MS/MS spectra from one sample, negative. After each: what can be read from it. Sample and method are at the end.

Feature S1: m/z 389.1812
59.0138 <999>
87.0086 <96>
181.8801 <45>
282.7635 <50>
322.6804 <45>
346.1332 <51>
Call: Ion formula probably C18H29O9-. The spectrum may be mixed. Observed at 11.5 min. CE 30.
Assigned peaks: 59.0138 C2H3O2-; 87.0086 C3H3O3-

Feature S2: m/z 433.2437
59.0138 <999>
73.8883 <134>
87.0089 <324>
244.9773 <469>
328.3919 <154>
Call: Ion formula probably C21H37O9-. This scan alone may not settle the call. The spectrum may be mixed. Observed at 11.5 min. CE 30.
Assigned peaks: 59.0138 C2H3O2-; 87.0089 C3H3O3-

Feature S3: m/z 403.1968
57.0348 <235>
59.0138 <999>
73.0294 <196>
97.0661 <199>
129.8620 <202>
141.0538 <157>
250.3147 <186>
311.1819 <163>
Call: Ion formula probably C19H31O9-. The spectrum may be mixed. Observed at 11.5 min. CE 30.
Assigned peaks: 57.0348 C3H5O-; 59.0138 C2H3O2-; 73.0294 C3H5O2-; 97.0661 C6H9O-

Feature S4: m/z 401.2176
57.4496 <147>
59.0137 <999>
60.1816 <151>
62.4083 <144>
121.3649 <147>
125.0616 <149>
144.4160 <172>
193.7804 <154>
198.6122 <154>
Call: The ion is C20H33O8-. The spectrum may be mixed. Observed at 11.5 min. CE 30.
Assigned peaks: 59.0137 C2H3O2-; 125.0616 C7H9O2-

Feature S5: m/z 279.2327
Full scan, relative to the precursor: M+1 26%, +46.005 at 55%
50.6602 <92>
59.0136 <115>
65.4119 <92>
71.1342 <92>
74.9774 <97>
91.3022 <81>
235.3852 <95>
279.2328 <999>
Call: Ion formula probably C18H31O2-. This scan alone may not settle the call. Observed at 11.5 min. CE 30.

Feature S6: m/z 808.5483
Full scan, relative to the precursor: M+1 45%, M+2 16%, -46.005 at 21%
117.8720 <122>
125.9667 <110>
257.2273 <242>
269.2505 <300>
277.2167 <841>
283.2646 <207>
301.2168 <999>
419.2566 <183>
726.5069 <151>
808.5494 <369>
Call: Ion formula probably C45H79NO9P-. Observed at 11.5 min. CE 30.
Assigned peaks: 257.2273 C19H29-; 277.2167 C18H29O2-; 283.2646 C18H35O2-; 301.2168 C20H29O2-; 419.2566 C21H40O6P-; 726.5069 C40H73NO8P- loss of C5H6O; 808.5494 C45H79NO9P- precursor

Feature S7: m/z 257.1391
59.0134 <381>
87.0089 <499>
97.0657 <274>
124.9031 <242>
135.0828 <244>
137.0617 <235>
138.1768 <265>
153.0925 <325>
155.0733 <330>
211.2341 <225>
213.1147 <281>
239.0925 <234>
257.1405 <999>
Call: The ion is C13H21O5-. This scan alone may not settle the call. The spectrum may be mixed. Observed at 11.5 min. CE 30.

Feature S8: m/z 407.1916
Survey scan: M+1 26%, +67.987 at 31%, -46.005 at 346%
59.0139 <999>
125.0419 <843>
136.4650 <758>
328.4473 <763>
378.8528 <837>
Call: Ion formula probably C18H31O10-. Another ion of the same compound would help confirm this. Much of the strong signal is not assigned to this ion. Observed at 11.5 min. CE 30.

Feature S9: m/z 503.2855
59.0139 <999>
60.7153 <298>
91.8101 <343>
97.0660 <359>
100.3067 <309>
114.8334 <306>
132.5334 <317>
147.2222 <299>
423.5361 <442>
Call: Ion formula probably C25H43O10-. Another ion of the same compound would help confirm this. Much of the strong signal is not assigned to this ion. The spectrum may be mixed. Observed at 11.5 min. CE 30.

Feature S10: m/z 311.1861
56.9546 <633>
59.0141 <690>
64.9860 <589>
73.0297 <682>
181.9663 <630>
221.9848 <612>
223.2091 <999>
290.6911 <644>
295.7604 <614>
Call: Ion formula probably C17H27O5-. This scan alone may not settle the call. The spectrum may be mixed. Observed at 11.5 min. CE 30.

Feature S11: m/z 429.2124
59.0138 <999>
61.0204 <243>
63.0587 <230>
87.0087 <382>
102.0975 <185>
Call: Ion formula probably C21H33O9-. The spectrum may be mixed. Observed at 11.5 min. CE 30.
Assigned peaks: 59.0138 C2H3O2-; 87.0087 C3H3O3-

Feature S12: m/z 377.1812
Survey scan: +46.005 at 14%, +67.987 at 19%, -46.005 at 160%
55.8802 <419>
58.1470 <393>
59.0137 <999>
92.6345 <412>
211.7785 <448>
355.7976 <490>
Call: Ion formula probably C17H29O9-. Much of the strong signal is not assigned to this ion. Observed at 11.5 min. CE 30.

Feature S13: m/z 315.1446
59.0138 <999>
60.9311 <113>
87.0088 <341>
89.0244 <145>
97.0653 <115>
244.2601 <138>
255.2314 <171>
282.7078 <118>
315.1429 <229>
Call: The ion is C15H23O7-. This scan alone may not settle the call. The spectrum may be mixed. Observed at 11.5 min. CE 30.
Assigned peaks: 59.0138 C2H3O2-; 87.0088 C3H3O3-; 89.0244 C3H5O3-; 97.0653 C6H9O-; 315.1429 C15H23O7- precursor

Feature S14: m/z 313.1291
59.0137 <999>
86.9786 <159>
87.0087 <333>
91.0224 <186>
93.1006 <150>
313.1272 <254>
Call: Ion formula probably C15H21O7-. This scan alone may not settle the call. The spectrum may be mixed. Observed at 11.5 min. CE 30.
Assigned peaks: 59.0137 C2H3O2-; 87.0087 C3H3O3-; 313.1272 C15H21O7- precursor

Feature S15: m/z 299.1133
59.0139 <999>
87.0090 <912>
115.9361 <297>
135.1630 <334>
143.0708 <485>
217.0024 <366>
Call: Ion formula probably C14H19O7-. The spectrum may be mixed. Observed at 11.5 min. CE 30.
Assigned peaks: 59.0139 C2H3O2-; 87.0090 C3H3O3-; 143.0708 C7H11O3-

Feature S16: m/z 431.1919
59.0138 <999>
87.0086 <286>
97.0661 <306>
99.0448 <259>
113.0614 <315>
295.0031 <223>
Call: Ion formula probably C20H31O10-. The spectrum may be mixed. Observed at 11.5 min. CE 30.
Assigned peaks: 59.0138 C2H3O2-; 87.0086 C3H3O3-; 97.0661 C6H9O-; 99.0448 C5H7O2-; 113.0614 C6H9O2-

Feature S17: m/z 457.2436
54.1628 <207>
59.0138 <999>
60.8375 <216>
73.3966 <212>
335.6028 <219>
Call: The ion is C23H37O9-. Another ion of the same compound would help confirm this. The spectrum may be mixed. Observed at 11.5 min. CE 30.
Assigned peaks: 59.0138 C2H3O2-

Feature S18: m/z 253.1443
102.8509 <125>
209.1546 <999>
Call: Ion C14H21O4-, likely [M-H]- of C14H22O4; structure open. This scan alone may not settle the call. The spectrum may be mixed. Observed at 11.5 min. CE 30.
Assigned peaks: 209.1546 C13H21O2- loss of CO2
Chance of each structure for C14H22O4 [M-H]-: C=C1C(=O)OC(CCCCCCCC)C1C(=O)O: 0.23; 4-methyl-2-octyl-5-oxo-2H-furan-3-carboxylic acid, CCCCCCCCC1OC(=O)C(C)=C1C(=O)O: 0.03; something else: 0.74

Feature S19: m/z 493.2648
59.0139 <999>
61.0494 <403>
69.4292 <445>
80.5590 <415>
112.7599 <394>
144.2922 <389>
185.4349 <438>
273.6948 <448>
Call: Ion formula probably C23H41O11-. Another ion of the same compound would help confirm this. Much of the strong signal is not assigned to this ion. The spectrum may be mixed. Observed at 11.5 min. CE 30.

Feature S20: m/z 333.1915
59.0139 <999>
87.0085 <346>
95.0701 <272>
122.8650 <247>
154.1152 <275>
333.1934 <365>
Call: Ion formula probably C16H29O7-. The spectrum may be mixed. Observed at 11.5 min. CE 30.
Assigned peaks: 59.0139 C2H3O2-; 87.0085 C3H3O3-; 333.1934 C16H29O7- precursor

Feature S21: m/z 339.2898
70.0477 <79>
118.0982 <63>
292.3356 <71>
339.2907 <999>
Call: Ion formula probably C21H39O3-. This scan alone may not settle the call. The spectrum may be mixed. Observed at 11.5 min. CE 30.

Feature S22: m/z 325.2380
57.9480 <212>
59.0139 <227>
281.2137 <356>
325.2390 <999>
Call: Ion formula probably C19H33O4-. This scan alone may not settle the call. The spectrum may be mixed. Observed at 11.5 min. CE 30.

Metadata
Organism: Caenorhabditis elegans
MS platform: Thermo Orbitrap ID-X Tribrid
Preparation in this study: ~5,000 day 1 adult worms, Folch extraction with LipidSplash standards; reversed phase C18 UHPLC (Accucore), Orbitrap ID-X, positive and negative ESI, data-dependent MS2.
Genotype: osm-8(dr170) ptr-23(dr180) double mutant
Material: whole worms (day 1 adults)
Time: day 1 adult
Method: negative mode lipidomics, C18
Medium: NGM plates with OP50, 51 mM NaCl
Title: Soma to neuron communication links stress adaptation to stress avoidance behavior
